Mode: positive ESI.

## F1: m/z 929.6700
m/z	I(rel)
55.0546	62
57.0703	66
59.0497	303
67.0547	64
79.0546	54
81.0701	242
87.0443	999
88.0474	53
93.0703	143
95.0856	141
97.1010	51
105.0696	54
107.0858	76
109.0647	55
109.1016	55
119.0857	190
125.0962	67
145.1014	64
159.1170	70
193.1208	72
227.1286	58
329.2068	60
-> Low-mass fragments fit 159.1170 C12H15+, 145.1014 C11H13+, 119.0857 C9H11+, 109.1016 C8H13+, 107.0858 C8H11+, 105.0696 C8H9+, 97.1010 C7H13+, 95.0856 C7H11+, 93.0703 C7H9+, 87.0443 C4H7O2+, 81.0701 C6H9+, 79.0546 C6H7+, 67.0547 C5H7+, 59.0497 C3H7O+, 57.0703 C4H9+, 55.0546 C4H7+. Retention time: 450 s.

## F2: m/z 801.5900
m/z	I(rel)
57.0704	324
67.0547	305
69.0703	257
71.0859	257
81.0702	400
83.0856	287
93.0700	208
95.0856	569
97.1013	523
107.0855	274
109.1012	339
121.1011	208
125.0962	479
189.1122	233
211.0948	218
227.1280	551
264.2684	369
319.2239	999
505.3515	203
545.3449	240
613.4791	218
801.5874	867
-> Tentative composition C46H82NaO9+. Retention time: 449 s.
Peak assignments: 801.5874: C46H82NaO9+ precursor; 613.4791: C37H66NaO5+; 545.3449: C30H50NaO7+; 319.2239: C18H32NaO3+; 227.1280: C12H19O4+; 211.0948: C9H16NaO4+; 189.1122: C9H17O4+; 109.1012: C8H13+; 107.0855: C8H11+; 97.1013: C7H13+; 95.0856: C7H11+; 93.0700: C7H9+; 83.0856: C6H11+; 81.0702: C6H9+; 71.0859: C5H11+; 69.0703: C5H9+; 67.0547: C5H7+; 57.0704: C4H9+

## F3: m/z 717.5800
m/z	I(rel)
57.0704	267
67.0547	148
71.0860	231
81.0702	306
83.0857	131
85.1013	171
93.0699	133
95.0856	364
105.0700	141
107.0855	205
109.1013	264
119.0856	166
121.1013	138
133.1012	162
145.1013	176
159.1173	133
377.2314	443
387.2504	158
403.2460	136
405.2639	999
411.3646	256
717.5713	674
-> Candidate ion formulas, none certain: C43H77N2O6+, score 0.10. Low-mass fragments fit 159.1173 C12H15+, 145.1013 C11H13+, 119.0856 C9H11+, 109.1013 C8H13+, 107.0855 C8H11+, 105.0700 C8H9+, 95.0856 C7H11+, 93.0699 C7H9+, 85.1013 C6H13+, 83.0857 C6H11+, 81.0702 C6H9+, 71.0860 C5H11+, 67.0547 C5H7+, 57.0704 C4H9+. Retention time: 451 s.

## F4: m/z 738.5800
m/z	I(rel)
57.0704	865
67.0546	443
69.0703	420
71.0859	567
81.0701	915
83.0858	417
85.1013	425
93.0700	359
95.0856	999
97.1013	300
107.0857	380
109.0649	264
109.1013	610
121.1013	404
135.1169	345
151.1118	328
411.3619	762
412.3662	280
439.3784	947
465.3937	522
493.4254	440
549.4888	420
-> Candidate ion formulas, none certain: C43H81NO6P+, score 0.68. Assuming C43H81NO6P+: fragment formulas: 411.3619 C29H47O+, 151.1118 C10H15O+, 135.1169 C10H15+, 109.1013 C8H13+, 109.0649 C7H9O+, 107.0857 C8H11+, 97.1013 C7H13+, 95.0856 C7H11+, 93.0700 C7H9+, 85.1013 C6H13+, 83.0858 C6H11+, 81.0701 C6H9+, 71.0859 C5H11+, 69.0703 C5H9+, 67.0546 C5H7+, 57.0704 C4H9+. Retention time: 442 s.

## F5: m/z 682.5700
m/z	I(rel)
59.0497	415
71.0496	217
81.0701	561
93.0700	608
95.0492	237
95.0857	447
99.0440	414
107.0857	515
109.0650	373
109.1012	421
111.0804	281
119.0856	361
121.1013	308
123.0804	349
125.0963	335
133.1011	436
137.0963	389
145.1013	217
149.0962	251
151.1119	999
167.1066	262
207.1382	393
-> Candidate ion formulas, none certain: C44H77NO2P+, score 0.08. Low-mass fragments fit 151.1119 C10H15O+, 145.1013 C11H13+, 137.0963 C9H13O+, 119.0856 C9H11+, 109.1012 C8H13+, 109.0650 C7H9O+, 107.0857 C8H11+, 95.0857 C7H11+, 95.0492 C6H7O+, 93.0700 C7H9+, 81.0701 C6H9+, 71.0496 C4H7O+, 59.0497 C3H7O+. Retention time: 450 s.

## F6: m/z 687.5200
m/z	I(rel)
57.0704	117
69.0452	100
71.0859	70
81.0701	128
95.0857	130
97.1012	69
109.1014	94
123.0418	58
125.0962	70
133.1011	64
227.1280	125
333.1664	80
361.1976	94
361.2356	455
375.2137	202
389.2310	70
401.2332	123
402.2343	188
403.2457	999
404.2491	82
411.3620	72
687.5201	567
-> Low-mass fragments fit 109.1014 C8H13+, 97.1012 C7H13+, 95.0857 C7H11+, 81.0701 C6H9+, 71.0859 C5H11+, 69.0452 C3H5N2+, 57.0704 C4H9+. Retention time: 448 s.

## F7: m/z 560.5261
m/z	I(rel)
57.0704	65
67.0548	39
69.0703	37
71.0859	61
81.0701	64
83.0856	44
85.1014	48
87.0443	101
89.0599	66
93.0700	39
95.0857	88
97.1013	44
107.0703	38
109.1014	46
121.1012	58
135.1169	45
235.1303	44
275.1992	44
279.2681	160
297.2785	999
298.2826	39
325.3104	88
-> Candidate ion formulas, none certain: C33H70NO5+, score 0.54. Top candidate: [M+NH4]+ of C33H66O5. Assuming C33H70NO5+: peaks explained: 297.2785 C19H37O2+, 279.2681 C19H35O+, 135.1169 C10H15+, 109.1014 C8H13+, 97.1013 C7H13+, 95.0857 C7H11+, 87.0443 C4H7O2+, 85.1014 C6H13+, 83.0856 C6H11+, 81.0701 C6H9+, 71.0859 C5H11+, 57.0704 C4H9+. Retention time: 442 s.

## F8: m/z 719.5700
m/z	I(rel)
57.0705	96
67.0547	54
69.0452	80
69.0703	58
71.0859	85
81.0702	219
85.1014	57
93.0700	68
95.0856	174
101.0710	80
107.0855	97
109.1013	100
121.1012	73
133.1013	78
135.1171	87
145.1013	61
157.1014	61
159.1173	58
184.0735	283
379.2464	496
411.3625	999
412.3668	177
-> Ion C39H80N2O7P+, likely [M+H]+ of C39H79N2O7P; structure open. This scan alone may not settle the call. Estimated probability 0.80. Retention time: 448 s.
Peak assignments: 184.0735: C5H15NO4P+; 159.1173: C12H15+; 157.1014: C12H13+; 145.1013: C11H13+; 135.1171: C10H15+; 109.1013: C8H13+; 107.0855: C8H11+; 101.0710: C4H9N2O+; 95.0856: C7H11+; 93.0700: C7H9+; 85.1014: C6H13+; 81.0702: C6H9+; 71.0859: C5H11+; 69.0703: C5H9+; 69.0452: C3H5N2+; 67.0547: C5H7+; 57.0705: C4H9+

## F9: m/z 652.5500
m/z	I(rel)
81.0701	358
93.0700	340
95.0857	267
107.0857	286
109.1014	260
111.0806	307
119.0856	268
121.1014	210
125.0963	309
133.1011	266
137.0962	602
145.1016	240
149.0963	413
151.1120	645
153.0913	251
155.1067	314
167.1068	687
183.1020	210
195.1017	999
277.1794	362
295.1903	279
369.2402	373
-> Tentative composition C37H75NNaO6+. Another ion of the same compound would help confirm this. Estimated probability 0.74. Retention time: 450 s.
Peak assignments: 295.1903: C17H27O4+; 277.1794: C17H25O3+; 195.1017: C11H15O3+; 183.1020: C10H15O3+; 167.1068: C10H15O2+; 155.1067: C9H15O2+; 153.0913: C9H13O2+; 151.1120: C10H15O+; 149.0963: C10H13O+; 145.1016: C11H13+; 137.0962: C9H13O+; 119.0856: C9H11+; 111.0806: C7H11O+; 109.1014: C8H13+; 107.0857: C8H11+; 95.0857: C7H11+; 93.0700: C7H9+; 81.0701: C6H9+

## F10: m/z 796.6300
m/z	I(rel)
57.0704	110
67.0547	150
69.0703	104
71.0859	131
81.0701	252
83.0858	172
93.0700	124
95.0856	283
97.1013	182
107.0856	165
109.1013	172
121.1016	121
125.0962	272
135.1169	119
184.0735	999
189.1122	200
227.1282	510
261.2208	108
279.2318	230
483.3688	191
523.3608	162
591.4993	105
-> Low-mass fragments fit 135.1169 C10H15+, 109.1013 C8H13+, 107.0856 C8H11+, 97.1013 C7H13+, 95.0856 C7H11+, 93.0700 C7H9+, 83.0858 C6H11+, 81.0701 C6H9+, 71.0859 C5H11+, 69.0703 C5H9+, 67.0547 C5H7+, 57.0704 C4H9+. Retention time: 450 s.

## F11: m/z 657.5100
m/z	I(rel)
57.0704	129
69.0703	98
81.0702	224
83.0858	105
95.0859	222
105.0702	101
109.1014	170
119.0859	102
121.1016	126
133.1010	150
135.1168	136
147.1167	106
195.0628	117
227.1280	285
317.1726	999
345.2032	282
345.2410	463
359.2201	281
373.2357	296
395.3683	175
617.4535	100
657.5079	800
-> Low-mass fragments fit 147.1167 C11H15+, 135.1168 C10H15+, 119.0859 C9H11+, 109.1014 C8H13+, 105.0702 C8H9+, 95.0859 C7H11+, 83.0858 C6H11+, 81.0702 C6H9+, 69.0703 C5H9+, 57.0704 C4H9+. Retention time: 447 s.

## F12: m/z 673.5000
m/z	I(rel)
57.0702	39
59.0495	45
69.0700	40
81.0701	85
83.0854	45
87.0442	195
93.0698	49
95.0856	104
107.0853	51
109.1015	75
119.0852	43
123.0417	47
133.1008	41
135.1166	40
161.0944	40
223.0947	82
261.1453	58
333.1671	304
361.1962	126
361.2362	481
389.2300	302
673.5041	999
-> Candidate ion formulas, none certain: C39H70NaO7+, score 0.13. Low-mass fragments fit 135.1166 C10H15+, 119.0852 C9H11+, 109.1015 C8H13+, 107.0853 C8H11+, 95.0856 C7H11+, 93.0698 C7H9+, 87.0442 C4H7O2+, 83.0854 C6H11+, 81.0701 C6H9+, 69.0700 C5H9+, 59.0495 C3H7O+, 57.0702 C4H9+. Retention time: 446 s.

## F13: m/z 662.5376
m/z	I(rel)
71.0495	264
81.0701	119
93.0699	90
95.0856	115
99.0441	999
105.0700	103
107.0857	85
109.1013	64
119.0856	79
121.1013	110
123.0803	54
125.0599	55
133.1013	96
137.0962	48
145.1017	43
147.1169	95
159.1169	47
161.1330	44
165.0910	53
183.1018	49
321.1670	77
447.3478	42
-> Candidate ion formulas, none certain: C40H72NO6+, score 0.50. Assuming C40H72NO6+: peaks explained: 447.3478 C28H47O4+, 183.1018 C10H15O3+, 165.0910 C10H13O2+, 161.1330 C12H17+, 159.1169 C12H15+, 147.1169 C11H15+, 145.1017 C11H13+, 137.0962 C9H13O+, 125.0599 C7H9O2+, 119.0856 C9H11+, 109.1013 C8H13+, 107.0857 C8H11+, 105.0700 C8H9+, 99.0441 C5H7O2+, 95.0856 C7H11+, 93.0699 C7H9+, 81.0701 C6H9+, 71.0495 C4H7O+. Retention time: 443 s.

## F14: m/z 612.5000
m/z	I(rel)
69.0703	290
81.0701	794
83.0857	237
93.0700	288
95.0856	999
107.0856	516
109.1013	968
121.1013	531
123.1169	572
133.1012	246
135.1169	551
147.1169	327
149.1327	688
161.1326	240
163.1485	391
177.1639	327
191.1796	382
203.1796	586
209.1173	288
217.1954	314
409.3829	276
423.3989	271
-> Candidate ion formulas, none certain: C39H66NO4+, score 0.77. Top candidate: [M+NH4]+ of C39H62O4. Assuming C39H66NO4+: fragments: 423.3989 C31H51+, 409.3829 C30H49+, 217.1954 C16H25+, 209.1173 C12H17O3+, 203.1796 C15H23+, 191.1796 C14H23+, 177.1639 C13H21+, 163.1485 C12H19+, 161.1326 C12H17+, 149.1327 C11H17+, 147.1169 C11H15+, 135.1169 C10H15+, 123.1169 C9H15+, 109.1013 C8H13+, 107.0856 C8H11+, 95.0856 C7H11+, 93.0700 C7H9+, 83.0857 C6H11+, 81.0701 C6H9+, 69.0703 C5H9+. Retention time: 446 s.

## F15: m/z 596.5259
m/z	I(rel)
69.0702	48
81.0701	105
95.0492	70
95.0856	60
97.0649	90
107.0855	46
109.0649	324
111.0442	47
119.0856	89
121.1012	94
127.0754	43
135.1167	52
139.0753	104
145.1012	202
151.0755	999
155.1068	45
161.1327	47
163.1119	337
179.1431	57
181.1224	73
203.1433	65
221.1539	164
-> Tentative composition C36H70NO5+. This scan alone may not settle the call. Estimated probability 0.81. Retention time: 447 s.
Peak assignments: 221.1539: C14H21O2+; 203.1433: C14H19O+; 181.1224: C11H17O2+; 179.1431: C12H19O+; 163.1119: C11H15O+; 161.1327: C12H17+; 155.1068: C9H15O2+; 151.0755: C9H11O2+; 145.1012: C11H13+; 139.0753: C8H11O2+; 135.1167: C10H15+; 127.0754: C7H11O2+; 119.0856: C9H11+; 111.0442: C6H7O2+; 109.0649: C7H9O+; 107.0855: C8H11+; 97.0649: C6H9O+; 95.0856: C7H11+; 95.0492: C6H7O+; 81.0701: C6H9+; 69.0702: C5H9+

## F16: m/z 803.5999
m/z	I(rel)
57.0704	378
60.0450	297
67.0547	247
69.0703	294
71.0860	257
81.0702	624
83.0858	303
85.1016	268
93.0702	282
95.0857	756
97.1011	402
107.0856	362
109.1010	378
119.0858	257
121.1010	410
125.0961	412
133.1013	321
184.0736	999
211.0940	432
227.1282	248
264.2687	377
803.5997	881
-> Low-mass fragments fit 119.0858 C9H11+, 109.1010 C8H13+, 107.0856 C8H11+, 97.1011 C7H13+, 95.0857 C7H11+, 93.0702 C7H9+, 85.1016 C6H13+, 83.0858 C6H11+, 81.0702 C6H9+, 71.0860 C5H11+, 69.0703 C5H9+, 67.0547 C5H7+, 60.0450 C2H6NO+, 57.0704 C4H9+. Retention time: 444 s.

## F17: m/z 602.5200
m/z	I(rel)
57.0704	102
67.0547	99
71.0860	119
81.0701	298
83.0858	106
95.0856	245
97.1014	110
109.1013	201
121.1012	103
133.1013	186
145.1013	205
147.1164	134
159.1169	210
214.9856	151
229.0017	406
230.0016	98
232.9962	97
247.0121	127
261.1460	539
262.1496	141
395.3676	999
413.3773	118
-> Low-mass fragments fit 159.1169 C12H15+, 147.1164 C11H15+, 145.1013 C11H13+, 109.1013 C8H13+, 97.1014 C7H13+, 95.0856 C7H11+, 83.0858 C6H11+, 81.0701 C6H9+, 71.0860 C5H11+, 67.0547 C5H7+, 57.0704 C4H9+. Retention time: 444 s.

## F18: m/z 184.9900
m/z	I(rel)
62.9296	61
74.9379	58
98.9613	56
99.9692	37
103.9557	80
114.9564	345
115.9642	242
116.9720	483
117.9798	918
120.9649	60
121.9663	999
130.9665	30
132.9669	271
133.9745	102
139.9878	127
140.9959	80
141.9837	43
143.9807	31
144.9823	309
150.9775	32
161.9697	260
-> Likely inorganic or metal-containing ion. Estimated probability 0.80. Retention time: 451 s.

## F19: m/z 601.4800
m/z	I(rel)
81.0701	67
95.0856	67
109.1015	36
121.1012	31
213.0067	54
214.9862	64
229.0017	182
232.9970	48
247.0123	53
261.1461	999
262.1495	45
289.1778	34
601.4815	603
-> Low-mass fragments fit 95.0856 C7H11+, 81.0701 C6H9+. Retention time: 446 s.

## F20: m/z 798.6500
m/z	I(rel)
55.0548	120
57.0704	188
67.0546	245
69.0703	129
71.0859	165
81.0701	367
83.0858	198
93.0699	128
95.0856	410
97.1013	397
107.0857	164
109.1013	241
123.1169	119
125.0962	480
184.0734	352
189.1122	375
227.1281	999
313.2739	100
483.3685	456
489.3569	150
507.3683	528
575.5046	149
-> Low-mass fragments fit 123.1169 C9H15+, 109.1013 C8H13+, 107.0857 C8H11+, 97.1013 C7H13+, 95.0856 C7H11+, 93.0699 C7H9+, 83.0858 C6H11+, 81.0701 C6H9+, 71.0859 C5H11+, 69.0703 C5H9+, 67.0546 C5H7+, 57.0704 C4H9+, 55.0548 C4H7+. Retention time: 442 s.

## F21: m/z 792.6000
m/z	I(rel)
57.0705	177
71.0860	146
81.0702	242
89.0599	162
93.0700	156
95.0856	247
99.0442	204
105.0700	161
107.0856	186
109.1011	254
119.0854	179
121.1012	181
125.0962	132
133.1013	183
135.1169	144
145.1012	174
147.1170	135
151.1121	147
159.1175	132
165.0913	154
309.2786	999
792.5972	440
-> A weak lead: HexCer 38:2;O3, C44H83NO9, [M+Na]+. Another ion of the same compound would help confirm this. Estimated probability 0.57. Retention time: 451 s.
Peak assignments: 792.5972: C44H83NNaO9+ precursor; 309.2786: C20H37O2+; 165.0913: C10H13O2+; 159.1175: C12H15+; 151.1121: C10H15O+; 147.1170: C11H15+; 145.1012: C11H13+; 135.1169: C10H15+; 119.0854: C9H11+; 109.1011: C8H13+; 107.0856: C8H11+; 105.0700: C8H9+; 99.0442: C5H7O2+; 95.0856: C7H11+; 93.0700: C7H9+; 81.0702: C6H9+; 71.0860: C5H11+; 57.0705: C4H9+

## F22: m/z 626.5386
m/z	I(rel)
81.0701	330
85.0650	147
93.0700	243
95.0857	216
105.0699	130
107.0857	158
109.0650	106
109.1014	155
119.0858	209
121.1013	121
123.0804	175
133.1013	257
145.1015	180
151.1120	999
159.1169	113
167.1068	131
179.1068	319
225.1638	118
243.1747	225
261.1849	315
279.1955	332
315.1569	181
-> Ion C37H72NO6+, likely [M+NH4]+ of C37H68O6; structure open. This scan alone may not settle the call. Estimated probability 0.79. Retention time: 447 s.
Peak assignments: 279.1955: C17H27O3+; 261.1849: C17H25O2+; 243.1747: C17H23O+; 225.1638: C17H21+; 179.1068: C11H15O2+; 167.1068: C10H15O2+; 159.1169: C12H15+; 151.1120: C10H15O+; 145.1015: C11H13+; 119.0858: C9H11+; 109.1014: C8H13+; 109.0650: C7H9O+; 107.0857: C8H11+; 105.0699: C8H9+; 95.0857: C7H11+; 93.0700: C7H9+; 85.0650: C5H9O+; 81.0701: C6H9+

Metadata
Species: Homo sapiens
Instrument: Q Exactive
Method: C18 positive ESI, Q Exactive
Clinical group: healthy
Extract: ethanol-water (9:1)
Material: vagina
Dataset: Amerindians UrbanizationGradient
Tags: feces, urine, skin, urban
